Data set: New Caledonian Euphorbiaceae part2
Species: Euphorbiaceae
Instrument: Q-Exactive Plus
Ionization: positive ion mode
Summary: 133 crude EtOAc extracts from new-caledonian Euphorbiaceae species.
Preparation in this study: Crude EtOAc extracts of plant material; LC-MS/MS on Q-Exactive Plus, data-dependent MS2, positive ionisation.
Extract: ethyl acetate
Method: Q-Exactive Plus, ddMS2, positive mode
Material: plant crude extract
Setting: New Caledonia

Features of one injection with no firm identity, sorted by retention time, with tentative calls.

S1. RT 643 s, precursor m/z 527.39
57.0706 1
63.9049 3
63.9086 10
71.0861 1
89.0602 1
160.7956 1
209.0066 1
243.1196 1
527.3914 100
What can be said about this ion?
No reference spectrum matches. No formula scored well. Fragments with one fitting formula: 89.0602 C4H9O2+, 71.0861 C5H11+, 57.0706 C4H9+.

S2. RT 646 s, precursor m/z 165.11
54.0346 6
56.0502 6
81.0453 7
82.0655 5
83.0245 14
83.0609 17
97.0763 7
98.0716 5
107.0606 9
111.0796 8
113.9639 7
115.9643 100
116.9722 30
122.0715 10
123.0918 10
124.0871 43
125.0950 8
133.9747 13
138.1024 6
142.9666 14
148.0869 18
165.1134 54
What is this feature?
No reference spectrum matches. No formula scored well. Fragments with one fitting formula: 97.0763 C5H9N2+, 83.0609 C4H7N2+, 82.0655 C5H8N+, 56.0502 C3H6N+, 54.0346 C3H4N+.

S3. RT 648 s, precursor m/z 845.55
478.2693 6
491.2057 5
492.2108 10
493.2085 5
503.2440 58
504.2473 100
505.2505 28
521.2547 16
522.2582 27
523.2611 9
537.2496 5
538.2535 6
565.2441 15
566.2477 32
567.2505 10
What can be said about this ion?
Ion formula probably C53H71N4O5+. What was isolated is the M+2 isotope of that ion.

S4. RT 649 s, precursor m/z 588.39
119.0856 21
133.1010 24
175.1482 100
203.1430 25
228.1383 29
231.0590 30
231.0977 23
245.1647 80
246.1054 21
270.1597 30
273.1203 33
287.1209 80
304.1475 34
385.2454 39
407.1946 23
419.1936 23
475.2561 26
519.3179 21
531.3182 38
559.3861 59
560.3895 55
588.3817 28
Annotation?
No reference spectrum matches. No formula scored well. Fragments with one fitting formula: 119.0856 C9H11+.

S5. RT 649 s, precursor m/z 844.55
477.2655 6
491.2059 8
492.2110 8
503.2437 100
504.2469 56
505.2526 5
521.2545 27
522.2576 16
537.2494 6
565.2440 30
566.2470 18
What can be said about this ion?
Ion formula probably C53H71N4O5+. What was isolated is the M+1 isotope of that ion. (p = 0.73)

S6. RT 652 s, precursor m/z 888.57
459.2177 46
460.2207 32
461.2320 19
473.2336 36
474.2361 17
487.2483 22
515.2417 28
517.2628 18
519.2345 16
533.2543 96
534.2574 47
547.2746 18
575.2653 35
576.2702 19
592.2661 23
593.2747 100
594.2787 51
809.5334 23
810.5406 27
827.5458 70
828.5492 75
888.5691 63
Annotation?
C55H75N4O6+; most likely C55H74N4O6 as [M+H]+. No structure assigned. What was isolated is the M+1 isotope of that ion. (p = 0.74)

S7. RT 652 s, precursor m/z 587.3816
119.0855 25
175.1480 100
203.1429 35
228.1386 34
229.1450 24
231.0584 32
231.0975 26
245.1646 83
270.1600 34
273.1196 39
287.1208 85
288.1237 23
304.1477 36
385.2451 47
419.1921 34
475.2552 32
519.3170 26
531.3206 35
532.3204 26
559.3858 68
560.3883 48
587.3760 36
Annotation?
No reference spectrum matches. No formula scored well. Fragments with one fitting formula: 119.0855 C9H11+.

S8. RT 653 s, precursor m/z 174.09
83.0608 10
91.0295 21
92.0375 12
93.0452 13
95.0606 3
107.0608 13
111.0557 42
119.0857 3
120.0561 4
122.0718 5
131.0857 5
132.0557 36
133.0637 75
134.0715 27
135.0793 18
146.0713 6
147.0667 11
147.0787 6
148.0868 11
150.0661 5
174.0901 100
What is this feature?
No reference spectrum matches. No formula scored well. Fragments with one fitting formula: 147.0667 C7H7N4+, 146.0713 C8H8N3+, 134.0715 C7H8N3+, 132.0557 C7H6N3+, 131.0857 C10H11+, 122.0718 C6H8N3+, 120.0561 C6H6N3+, 107.0608 C6H7N2+.
